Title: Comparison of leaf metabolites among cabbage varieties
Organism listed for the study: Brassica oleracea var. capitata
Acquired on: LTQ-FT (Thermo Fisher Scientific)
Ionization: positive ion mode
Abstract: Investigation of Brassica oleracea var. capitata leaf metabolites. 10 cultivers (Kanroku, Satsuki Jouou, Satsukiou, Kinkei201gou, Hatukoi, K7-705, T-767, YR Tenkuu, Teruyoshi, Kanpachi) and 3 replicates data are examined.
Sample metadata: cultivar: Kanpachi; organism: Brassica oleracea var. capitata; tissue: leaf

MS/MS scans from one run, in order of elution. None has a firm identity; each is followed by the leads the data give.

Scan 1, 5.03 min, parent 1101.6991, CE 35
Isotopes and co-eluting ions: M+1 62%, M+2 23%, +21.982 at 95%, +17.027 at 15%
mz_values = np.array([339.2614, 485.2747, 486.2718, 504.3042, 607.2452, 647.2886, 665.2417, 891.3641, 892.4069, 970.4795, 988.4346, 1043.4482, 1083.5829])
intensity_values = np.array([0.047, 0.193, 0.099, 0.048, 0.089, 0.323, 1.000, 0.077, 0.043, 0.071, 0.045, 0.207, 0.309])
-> Tentatively Aureobasidin A, CCC(C)C1NC(=O)C2CCCN2C(=O)C(Cc2ccccc2)N(C)C(=O)C(Cc2ccccc2)NC(=O)C(C(C)C)N(C)C(=O)C(C(C)CC)OC(=O)C(C(C)(C)O)N(C)C(=O)C(CC(C)C)NC(=O)C(C(C)C)N(C)C1=O or a related isomer (C60H92N8O11, [M+H]+). A better scan would help confirm this. Estimated probability 0.52.
Ranked candidates for C60H92N8O11 [M+H]+: Aureobasidin A, CCC(C)C1NC(=O)C2CCCN2C(=O)C(Cc2ccccc2)N(C)C(=O)C(Cc2ccccc2)NC(=O)C(C(C)C)N(C)C(=O)C(C(C)CC)OC(=O)C(C(C)(C)O)N(C)C(=O)C(CC(C)C)NC(=O)C(C(C)C)N(C)C1=O: 0.52; CCC(C)C1OC(=O)C(C(C)(C)O)N(C)C(=O)C(CC(C)C)NC(=O)C(C(C)C)N(C)C(=O)C(CC(C)C)NC(=O)C2CCCN2C(=O)C(Cc2ccccc2)N(C)C(=O)C(Cc2ccccc2)NC(=O)C(C(C)C)N(C)C1=O: 0.08; other: 0.40
Assigned peaks: 665.2417: C33H37N4O11+

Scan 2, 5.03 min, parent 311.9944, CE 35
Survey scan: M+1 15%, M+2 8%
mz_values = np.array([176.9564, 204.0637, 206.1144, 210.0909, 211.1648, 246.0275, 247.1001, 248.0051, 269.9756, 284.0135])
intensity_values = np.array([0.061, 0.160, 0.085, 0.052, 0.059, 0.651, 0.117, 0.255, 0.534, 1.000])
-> Likely inorganic or metal-containing ion. A better scan would help confirm this. Estimated probability 0.78.

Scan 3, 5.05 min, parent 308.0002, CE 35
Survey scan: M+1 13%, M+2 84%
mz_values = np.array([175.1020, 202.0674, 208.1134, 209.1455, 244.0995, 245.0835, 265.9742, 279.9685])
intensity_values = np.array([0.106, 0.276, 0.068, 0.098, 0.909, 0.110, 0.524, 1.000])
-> Likely inorganic or metal-containing ion. A better scan would help confirm this. Estimated probability 0.78.
